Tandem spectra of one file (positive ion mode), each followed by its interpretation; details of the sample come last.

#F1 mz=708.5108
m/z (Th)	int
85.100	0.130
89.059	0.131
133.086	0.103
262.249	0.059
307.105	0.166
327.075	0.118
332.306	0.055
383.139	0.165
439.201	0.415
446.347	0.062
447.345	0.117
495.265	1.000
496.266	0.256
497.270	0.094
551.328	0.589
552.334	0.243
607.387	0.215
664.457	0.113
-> Fragments with one fitting formula: 89.059 C4H9O2+, 85.100 C6H13+. It comes off at 11.9 min.

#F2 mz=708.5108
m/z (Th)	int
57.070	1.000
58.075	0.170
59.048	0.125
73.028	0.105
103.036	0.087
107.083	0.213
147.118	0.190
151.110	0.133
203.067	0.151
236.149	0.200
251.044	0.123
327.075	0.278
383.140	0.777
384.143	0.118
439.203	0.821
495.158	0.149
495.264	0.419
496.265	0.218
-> Fragments with one fitting formula: 73.028 C3H5O2+, 59.048 C3H7O+, 57.070 C4H9+. It comes off at 11.9 min.

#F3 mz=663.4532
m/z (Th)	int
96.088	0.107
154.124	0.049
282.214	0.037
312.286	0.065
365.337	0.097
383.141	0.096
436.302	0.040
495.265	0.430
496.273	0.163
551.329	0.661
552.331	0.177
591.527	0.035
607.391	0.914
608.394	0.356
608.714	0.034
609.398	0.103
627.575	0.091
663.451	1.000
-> Ion C42H64O4P+, likely [M+H]+ of C42H63O4P; structure open. A better scan would help confirm this. It comes off at 11.9 min.
Assigned peaks: 383.141: C22H24O4P+ | 495.265: C30H40O4P+ | 496.273: C30H41O4P+• | 551.329: C34H48O4P+ | 607.391: C38H56O4P+ (loss of C4H8) | 663.451: precursor
Ranked candidates for C42H63O4P [M+H]+: Tris(2,4-di-tert-butylphenyl)phosphate, CC(C)(C)c1ccc(OP(=O)(Oc2ccc(C(C)(C)C)cc2C(C)(C)C)Oc2ccc(C(C)(C)C)cc2C(C)(C)C)c(C(C)(C)C)c1: 0.28 | CC(C)(C)c1cc(OP(=O)(Oc2ccc(C(C)(C)C)cc2C(C)(C)C)Oc2ccc(C(C)(C)C)cc2C(C)(C)C)cc(C(C)(C)C)c1: 0.03 | something else: 0.69

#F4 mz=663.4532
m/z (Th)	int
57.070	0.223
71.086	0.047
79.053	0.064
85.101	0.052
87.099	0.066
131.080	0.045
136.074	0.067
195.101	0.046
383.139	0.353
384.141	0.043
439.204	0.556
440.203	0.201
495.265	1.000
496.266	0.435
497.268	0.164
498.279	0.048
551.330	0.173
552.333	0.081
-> Fragments with one fitting formula: 85.101 C6H13+, 57.070 C4H9+. It comes off at 11.9 min.

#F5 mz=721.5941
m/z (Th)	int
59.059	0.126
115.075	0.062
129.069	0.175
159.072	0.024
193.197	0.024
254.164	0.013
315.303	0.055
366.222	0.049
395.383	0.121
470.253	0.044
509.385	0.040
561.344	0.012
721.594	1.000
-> Fragments with one fitting formula: 129.069 C10H9+, 115.075 C6H11O2+. It comes off at 12.0 min.

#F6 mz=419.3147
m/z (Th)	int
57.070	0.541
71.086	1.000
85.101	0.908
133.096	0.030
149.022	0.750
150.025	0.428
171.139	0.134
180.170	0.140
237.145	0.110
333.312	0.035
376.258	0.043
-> Ion C26H43O4+, likely [M+H]+ of C26H42O4; structure open. Likely class: Benzene and substituted derivatives. A better scan would help confirm this. It comes off at 12.0 min.
Assigned peaks: 57.070: C4H9+ | 71.086: C5H11+ | 85.101: C6H13+

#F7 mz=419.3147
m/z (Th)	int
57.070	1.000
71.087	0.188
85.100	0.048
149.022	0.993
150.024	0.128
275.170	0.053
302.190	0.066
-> The ion is C26H43O4+. A better scan would help confirm this. Much of the strong signal is not assigned to this ion. It comes off at 12.0 min.

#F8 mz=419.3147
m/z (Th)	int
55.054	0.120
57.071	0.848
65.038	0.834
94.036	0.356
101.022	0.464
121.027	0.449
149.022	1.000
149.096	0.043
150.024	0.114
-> The ion is C26H43O4+. A better scan would help confirm this. It comes off at 12.0 min.

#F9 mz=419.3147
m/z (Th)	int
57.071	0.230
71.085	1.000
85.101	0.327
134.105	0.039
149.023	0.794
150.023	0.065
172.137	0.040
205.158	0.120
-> Tentative formulas, best first: C26H43O4+ (80% of fragment height). Assuming C26H43O4+: main product ions: 205.158 C14H21O+, 149.023 C8H5O3+, 85.101 C6H13+, 71.085 C5H11+, 57.071 C4H9+. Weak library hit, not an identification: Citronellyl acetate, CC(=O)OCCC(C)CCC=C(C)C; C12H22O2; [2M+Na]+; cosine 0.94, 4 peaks. It comes off at 12.0 min.

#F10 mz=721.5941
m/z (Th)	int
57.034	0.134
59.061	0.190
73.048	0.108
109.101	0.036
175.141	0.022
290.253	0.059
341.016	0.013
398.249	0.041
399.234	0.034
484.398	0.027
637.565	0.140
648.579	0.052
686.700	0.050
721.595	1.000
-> Fragments with one fitting formula: 109.101 C8H13+, 59.061 C2H7N2+, 57.034 C3H5O+. Tentative formulas, best first: C39H81N2O9+ (65% of fragment height). It comes off at 12.1 min.

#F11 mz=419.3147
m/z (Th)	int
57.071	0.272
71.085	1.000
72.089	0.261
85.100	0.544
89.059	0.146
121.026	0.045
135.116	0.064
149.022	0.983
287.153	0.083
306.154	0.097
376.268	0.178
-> Tentative formulas, best first: C26H43O4+ (58% of fragment height). Top candidate: [M+H]+ of C26H42O4. Assuming C26H43O4+: fragment formulas: 149.022 C8H5O3+, 135.116 C10H15+, 85.100 C6H13+, 71.085 C5H11+. It comes off at 12.1 min.

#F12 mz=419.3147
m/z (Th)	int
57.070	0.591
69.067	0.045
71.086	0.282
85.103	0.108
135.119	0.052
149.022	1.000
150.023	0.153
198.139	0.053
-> Tentative formulas, best first: C26H43O4+ (69% of fragment height). Top candidate: [M+H]+ of C26H42O4. Assuming C26H43O4+: fragments: 149.022 C8H5O3+, 71.086 C5H11+, 57.070 C4H9+. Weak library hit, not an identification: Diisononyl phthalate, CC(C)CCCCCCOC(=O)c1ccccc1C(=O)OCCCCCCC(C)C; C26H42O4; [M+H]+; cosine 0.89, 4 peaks. It comes off at 12.1 min.

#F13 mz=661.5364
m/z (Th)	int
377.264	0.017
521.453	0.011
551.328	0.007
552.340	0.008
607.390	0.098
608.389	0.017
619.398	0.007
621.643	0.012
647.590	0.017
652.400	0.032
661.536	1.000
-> Ion formula probably C39H74NaO6+. A better scan would help confirm this. It comes off at 12.1 min.

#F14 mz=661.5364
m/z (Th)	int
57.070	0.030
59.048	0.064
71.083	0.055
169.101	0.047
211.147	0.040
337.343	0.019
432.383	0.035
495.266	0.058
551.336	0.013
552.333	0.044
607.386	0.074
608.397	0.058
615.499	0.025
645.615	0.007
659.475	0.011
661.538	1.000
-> Ion formula probably C39H74NaO6+. A better scan would help confirm this. It comes off at 12.2 min.

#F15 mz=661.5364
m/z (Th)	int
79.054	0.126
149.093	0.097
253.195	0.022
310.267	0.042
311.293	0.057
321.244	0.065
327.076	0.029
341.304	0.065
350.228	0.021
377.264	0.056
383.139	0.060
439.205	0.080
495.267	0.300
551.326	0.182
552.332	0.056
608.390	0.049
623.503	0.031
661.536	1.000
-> Ion formula probably C39H74NaO6+. A better scan would help confirm this. It comes off at 12.2 min.

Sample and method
Source: Tunicata
MS platform: 6545 Q-TOF LC/MS
Preparation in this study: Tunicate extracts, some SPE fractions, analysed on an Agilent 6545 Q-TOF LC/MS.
Material: tunicate
Method: Agilent 6545 Q-TOF LC/MS
Data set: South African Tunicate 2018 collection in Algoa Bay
